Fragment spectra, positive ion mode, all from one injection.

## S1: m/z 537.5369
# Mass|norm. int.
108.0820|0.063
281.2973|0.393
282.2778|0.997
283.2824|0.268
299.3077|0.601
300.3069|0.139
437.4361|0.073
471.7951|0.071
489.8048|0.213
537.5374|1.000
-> The ion is C34H69N2O2+. A better scan would help confirm this. tR 358 s.

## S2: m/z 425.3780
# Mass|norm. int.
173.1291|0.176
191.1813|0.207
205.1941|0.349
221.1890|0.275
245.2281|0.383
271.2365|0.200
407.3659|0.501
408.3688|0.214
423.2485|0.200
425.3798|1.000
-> The ion is C30H49O+. tR 349 s.

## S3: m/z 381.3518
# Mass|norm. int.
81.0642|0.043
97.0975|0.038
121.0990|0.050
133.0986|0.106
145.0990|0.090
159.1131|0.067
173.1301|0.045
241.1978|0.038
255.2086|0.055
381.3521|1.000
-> Best ion formula, uncertain: C28H45+. tR 349 s.

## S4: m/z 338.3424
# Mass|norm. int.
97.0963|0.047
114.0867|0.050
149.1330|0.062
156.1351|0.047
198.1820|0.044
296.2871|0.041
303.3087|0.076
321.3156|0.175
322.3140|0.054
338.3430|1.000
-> Tentatively the lipid FA 22:1 amide (C22H43NO, [M+H]+). tR 354 s.

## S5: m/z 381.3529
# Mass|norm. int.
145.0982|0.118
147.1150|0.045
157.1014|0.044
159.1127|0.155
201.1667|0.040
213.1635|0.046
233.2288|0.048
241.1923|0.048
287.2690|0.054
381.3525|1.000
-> Best ion formula, uncertain: C28H45+. A better scan would help confirm this. tR 348 s.

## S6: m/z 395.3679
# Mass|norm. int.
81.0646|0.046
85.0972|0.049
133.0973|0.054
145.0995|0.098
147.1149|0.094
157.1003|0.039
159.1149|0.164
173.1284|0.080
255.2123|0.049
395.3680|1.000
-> Best ion formula, uncertain: C29H47+. tR 359 s.
Structure candidates, most likely first: Ikshusterol, CCC(CCC(C)C1CCC2C3C(O)C=C4CC(O)CCC4(C)C3CCC12C)C(C)C as [M+H-2H2O]+ (0.19) | Stigmast-4-ene-3,6-diol, CCC(CCC(C)C1CCC2C3CC(O)C4=CC(O)CCC4(C)C3CCC12C)C(C)C as [M+H-2H2O]+ (0.04) | CCC(CCC(C)C1CCC2C3C=CC4=CC=CCC4(C)C3CCC12C)C(C)C as [M+H]+ (0.04) | other (0.73)
Annotated peaks: 395.3680 = C29H47+ (precursor) | 255.2123 = C19H27+ | 159.1149 = C12H15+ | 157.1003 = C12H13+ | 147.1149 = C11H15+ | 145.0995 = C11H13+

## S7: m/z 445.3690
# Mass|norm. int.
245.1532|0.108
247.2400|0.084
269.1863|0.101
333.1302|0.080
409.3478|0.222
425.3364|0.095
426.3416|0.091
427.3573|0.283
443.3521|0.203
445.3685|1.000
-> Best ion formula, uncertain: C29H49O3+. tR 342 s.

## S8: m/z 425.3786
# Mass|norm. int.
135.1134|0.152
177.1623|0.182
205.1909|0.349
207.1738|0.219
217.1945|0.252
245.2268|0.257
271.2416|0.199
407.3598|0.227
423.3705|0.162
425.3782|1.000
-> The ion is C30H49O+. tR 350 s.

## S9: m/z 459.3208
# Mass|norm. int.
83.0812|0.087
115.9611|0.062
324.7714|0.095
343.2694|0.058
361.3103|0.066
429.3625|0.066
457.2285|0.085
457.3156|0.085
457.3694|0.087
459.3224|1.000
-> Best ion formula, uncertain: C30H44NaO2+. Another ion of the same compound would help confirm this. tR 342 s.

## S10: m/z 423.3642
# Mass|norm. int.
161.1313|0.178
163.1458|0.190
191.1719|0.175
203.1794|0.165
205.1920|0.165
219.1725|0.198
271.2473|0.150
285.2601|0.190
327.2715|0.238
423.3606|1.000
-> Best ion formula, uncertain: C30H47O+. A better scan would help confirm this. tR 356 s.

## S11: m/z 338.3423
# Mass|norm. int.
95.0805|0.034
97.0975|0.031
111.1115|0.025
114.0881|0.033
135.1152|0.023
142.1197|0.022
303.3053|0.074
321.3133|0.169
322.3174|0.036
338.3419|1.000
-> The ion is C22H44NO+. A better scan would help confirm this. tR 355 s.

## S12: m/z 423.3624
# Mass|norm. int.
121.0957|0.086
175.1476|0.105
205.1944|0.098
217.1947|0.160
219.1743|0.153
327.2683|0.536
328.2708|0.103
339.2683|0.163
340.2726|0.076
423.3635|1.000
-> C30H47O+; most likely C30H46O as [M+H]+. No structure assigned. tR 359 s.
Annotated peaks: 423.3635 = C30H47O+ (precursor) | 339.2683 = C24H35O+ loss of C6H12 | 327.2683 = C23H35O+ loss of C7H12 | 219.1743 = C15H23O+ | 217.1947 = C16H25+ | 205.1944 = C15H25+ | 175.1476 = C13H19+

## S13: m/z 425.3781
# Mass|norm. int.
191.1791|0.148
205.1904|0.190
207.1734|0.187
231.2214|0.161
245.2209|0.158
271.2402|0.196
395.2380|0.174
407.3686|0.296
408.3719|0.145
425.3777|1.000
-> Best ion formula, uncertain: C30H49O+. tR 351 s.

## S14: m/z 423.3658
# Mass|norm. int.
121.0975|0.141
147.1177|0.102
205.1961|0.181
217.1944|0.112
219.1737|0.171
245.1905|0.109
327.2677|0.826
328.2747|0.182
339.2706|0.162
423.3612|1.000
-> C30H47O+; most likely C30H46O as [M+H]+. No structure assigned. tR 357 s.
Annotated peaks: 423.3612 = C30H47O+ (precursor) | 327.2677 = C23H35O+ loss of C7H12 | 245.1905 = C17H25O+ | 219.1737 = C15H23O+ | 217.1944 = C16H25+ | 205.1961 = C15H25+ | 147.1177 = C11H15+

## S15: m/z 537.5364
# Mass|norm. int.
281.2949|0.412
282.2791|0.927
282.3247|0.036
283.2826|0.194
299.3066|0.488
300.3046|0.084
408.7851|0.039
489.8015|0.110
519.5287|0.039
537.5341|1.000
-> [M+H]+ of C34H68N2O2; a weak lead is N-[2-(hexadecanoylamino)ethyl]hexadecanamide, CCCCCCCCCCCCCCCC(=O)NCCNC(=O)CCCCCCCCCCCCCCC or something close to it. Likely class: Fatty Acyls. tR 359 s.
Structure candidates for C34H68N2O2 [M+H]+, most likely first: N-[2-(hexadecanoylamino)ethyl]hexadecanamide, CCCCCCCCCCCCCCCC(=O)NCCNC(=O)CCCCCCCCCCCCCCC (0.62) | other (0.38)
Annotated peaks: 537.5341 = C34H69N2O2+ (precursor) | 299.3066 = C18H39N2O+ | 282.2791 = C18H36NO+ | 281.2949 = C18H37N2+

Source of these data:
Organism or sample type: Homo sapiens
Acquired on: maXis
This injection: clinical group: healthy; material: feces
Project: DrugMetabolism
Accession: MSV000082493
